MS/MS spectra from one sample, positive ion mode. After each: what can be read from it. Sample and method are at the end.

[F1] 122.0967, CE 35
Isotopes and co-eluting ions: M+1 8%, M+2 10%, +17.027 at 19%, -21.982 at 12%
    79.055 = 1% <C6H7+ loss of C2H5N>
    107.073 = 1%
    122.097 = 100% <C8H12N+ precursor>
Which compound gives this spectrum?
Tentative composition C8H12N+. May be an in-source fragment. It comes off at 10.4 min.

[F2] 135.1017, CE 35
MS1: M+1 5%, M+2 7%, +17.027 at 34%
    60.039 = 4%
    73.066 = 100% <C4H9O+ loss of C2H6O2>
    87.056 = 19%
    89.061 = 22% <C4H9O2+ loss of C2H6O>
    99.057 = 6%
    113.020 = 6%
    117.066 = 32%
Identity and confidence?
[M+H]+ of C6H14O3; a weak lead is 2-(2-Ethoxyethoxy)ethanol, CCOCCOCCO or something close to it. Class: Organooxygen compounds. It comes off at 10.5 min.
Candidates for C6H14O3 [M+H]+, with the chance of each: 2-(2-Ethoxyethoxy)ethanol, CCOCCOCCO, p=0.47 | other, p=0.53

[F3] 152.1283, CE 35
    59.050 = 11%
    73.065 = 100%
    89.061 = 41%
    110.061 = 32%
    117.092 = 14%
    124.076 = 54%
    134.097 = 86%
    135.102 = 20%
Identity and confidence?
[M+NH4]+ of C6H14O3; a weak lead is 2-(2-Ethoxyethoxy)ethanol, CCOCCOCCO or something close to it. The spectrum may be mixed. It comes off at 10.5 min.

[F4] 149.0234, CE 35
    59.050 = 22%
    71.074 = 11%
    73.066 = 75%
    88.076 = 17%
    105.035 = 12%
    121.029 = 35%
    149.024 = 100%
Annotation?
Tentative composition C8H5O3+. The call may need more than this one scan. The spectrum may be mixed. It comes off at 10.5 min.

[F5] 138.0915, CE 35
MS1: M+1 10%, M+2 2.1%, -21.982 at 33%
    60.007 = 1%
    62.011 = 1%
    120.082 = 2% <C8H10N+ loss of H2O>
    121.089 = 6%
    138.092 = 100% <C8H12NO+ precursor>
Best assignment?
Ion C8H12NO+, likely [M+H]+ of C8H11NO; structure open. It comes off at 10.6 min.
Candidates for C8H11NO [M+H]+, with the chance of each: N-methyl-N-(2-methylphenyl)hydroxylamine, Cc1ccccc1N(C)O, p=0.05 | N-(2,6-dimethylphenyl)hydroxylamine, Cc1cccc(C)c1NO, p=0.05 | other, p=0.90

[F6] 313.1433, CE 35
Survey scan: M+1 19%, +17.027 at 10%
    74.995 = 5%
    91.055 = 100% <C7H7+>
    149.024 = 47% <C8H5O3+>
    176.066 = 4%
    193.135 = 10%
Best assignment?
Likely Benzyl butyl phthalate, CCCCOC(=O)c1ccccc1C(=O)OCc1ccccc1 or a close isomer (C19H20O4, [M+H]+). Class: Benzene and substituted derivatives. It comes off at 10.6 min.
Candidates for C19H20O4 [M+H]+, with the chance of each: Benzyl butyl phthalate, CCCCOC(=O)c1ccccc1C(=O)OCc1ccccc1, p=0.86 | other, p=0.14

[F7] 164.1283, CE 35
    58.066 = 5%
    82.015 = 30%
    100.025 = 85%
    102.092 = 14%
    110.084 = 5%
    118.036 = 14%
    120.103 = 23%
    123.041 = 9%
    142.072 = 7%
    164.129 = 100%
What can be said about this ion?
Tentative composition C7H18NO3+. The call may need more than this one scan. The spectrum may be mixed. It comes off at 10.6 min.

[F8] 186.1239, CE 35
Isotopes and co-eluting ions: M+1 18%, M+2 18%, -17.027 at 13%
    88.040 = 9% <C3H6NO2+ loss of C5H10N2>
    98.097 = 2% <C6H12N+ loss of C2H4N2O2>
    113.861 = 2%
    129.123 = 2%
    140.119 = 5% <C7H14N3+ loss of CH2O2>
    140.168 = 2%
    186.124 = 100% <C8H16N3O2+ precursor>
What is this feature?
Ion formula C8H16N3O2+; adduct and structure open. This scan alone may not settle the call. It comes off at 10.6 min.

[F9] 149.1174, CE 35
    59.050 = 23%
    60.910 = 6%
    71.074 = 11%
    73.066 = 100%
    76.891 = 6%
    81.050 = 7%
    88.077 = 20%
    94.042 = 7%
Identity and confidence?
Low-mass fragments fit 88.077 C4H10NO+, 59.050 C3H7O+. The spectrum may be mixed. It comes off at 10.7 min.

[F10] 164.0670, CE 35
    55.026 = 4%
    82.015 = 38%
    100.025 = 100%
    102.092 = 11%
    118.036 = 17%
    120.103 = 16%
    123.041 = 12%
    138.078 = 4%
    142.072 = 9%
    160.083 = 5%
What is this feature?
Likely magnesium adduct ion: MgC6H10N3O+. The spectrum may be mixed. It comes off at 10.7 min.

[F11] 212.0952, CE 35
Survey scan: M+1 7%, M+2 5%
    58.066 = 1% <C3H8N+>
    59.050 = 1%
    72.082 = 7% <C4H10N+>
    90.092 = 17% <C4H12NO+>
    123.011 = 12% <C3H7O3S+ loss of C4H11NO>
    168.069 = 6% <C5H14NO3S+ loss of C2H4O>
    212.095 = 100% <C7H18NO4S+ precursor>
What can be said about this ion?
Ion formula C7H18NO4S+; adduct and structure open. Class: Organic sulfonic acids and derivatives. It comes off at 10.7 min.
Candidates for C7H17NO4S [M+H]+, with the chance of each: C[N+](C)(CCO)CCCS(=O)(=O)[O-], p=0.30 | other, p=0.70

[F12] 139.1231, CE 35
    56.966 = 7%
    71.021 = 1%
    93.071 = 1% <C7H9+ loss of CH6N2>
    97.076 = 2% <C5H9N2+ loss of C3H6>
    97.992 = 1%
    98.097 = 5% <C6H12N+ loss of C2H3N>
    100.046 = 1%
    111.092 = 6% <C6H11N2+ loss of C2H4>
    117.023 = 1%
    121.040 = 1%
    139.123 = 100% <C8H15N2+ precursor>
Best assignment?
Ion formula C8H15N2+; adduct and structure open. The spectrum may be mixed. It comes off at 10.7 min.

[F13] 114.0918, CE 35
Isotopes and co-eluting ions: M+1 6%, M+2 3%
    69.071 = 6% <C5H9+ loss of CH3NO>
    71.030 = 3%
    79.056 = 9% <C6H7+ loss of H2O + NH3>
    96.082 = 8% <C6H10N+ loss of H2O>
    114.092 = 100% <C6H12NO+ precursor>
Identity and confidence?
Ion C6H12NO+, likely [M+H]+ of C6H11NO; structure open. It comes off at 10.8 min.
Candidates, with the chance of each: Caprolactam, OC1=NCCCCC1 as [M+H]+, p=0.41 | Aminocaproic acid, NCCCCCC(=O)O as [M+H-H2O]+, p=0.10 | Cyclohexanone oxime, ON=C1CCCCC1 as [M+H]+, p=0.10 | other, p=0.39

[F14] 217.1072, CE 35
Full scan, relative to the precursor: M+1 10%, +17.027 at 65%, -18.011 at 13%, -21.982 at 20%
    52.052 = 8%
    55.917 = 8%
    69.071 = 14% <C5H9+>
    70.879 = 9%
    72.947 = 9%
    76.899 = 9%
    82.890 = 8%
    83.050 = 19% <C5H7O+>
    97.066 = 11% <C6H9O+>
    111.045 = 58% <C6H7O2+>
    155.071 = 100% <C8H11O3+ loss of C2H6O2>
    173.081 = 47% <C8H13O4+ loss of C2H4O>
    217.107 = 12% <C10H17O5+ precursor>
What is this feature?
[M+H]+ of C10H16O5; a weak lead is Lactone G (AA-DEG), O=C1CCCCC(=O)OCCOCCO1 or something close to it. It comes off at 10.8 min.
Candidates, with the chance of each: Lactone G (AA-DEG), O=C1CCCCC(=O)OCCOCCO1 as [M+H]+, p=0.32 | bis(2-hydroxyethyl) hexanedioate, O=C(CCCCC(=O)OCCO)OCCO as [M+H-H2O]+, p=0.07 | 6-[2-(2-hydroxyethoxy)ethoxy]-6-oxohexanoic acid, O=C(O)CCCCC(=O)OCCOCCO as [M+H-H2O]+, p=0.06 | other, p=0.55

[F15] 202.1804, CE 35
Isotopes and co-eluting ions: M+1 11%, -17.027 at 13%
    62.061 = 13% <C2H8NO+>
    65.892 = 5%
    70.013 = 5%
    102.092 = 71% <C5H12NO+>
    121.103 = 6% <C9H13+ loss of C2H11NO2>
    125.061 = 7%
    132.175 = 5%
    167.108 = 7%
    202.180 = 100% <C11H24NO2+ precursor>
Annotation?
[M+H]+ of C11H23NO2, probably 4-Hydroxy-1-(2-hydroxyethyl)-2,2,6,6-tetramethylpiperidine, CC1(C)CC(O)CC(C)(C)N1CCO. It comes off at 10.8 min.
Candidates for C11H23NO2 [M+H]+, with the chance of each: 4-Hydroxy-1-(2-hydroxyethyl)-2,2,6,6-tetramethylpiperidine, CC1(C)CC(O)CC(C)(C)N1CCO, p=0.77 | other, p=0.23

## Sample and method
Species: Mus musculus
Mass spectrometer: Thermo Q Exactive Orbitrap
Material: primary NK cells from spleen
Treatment: IL-2 and IL-15 stimulation
Study: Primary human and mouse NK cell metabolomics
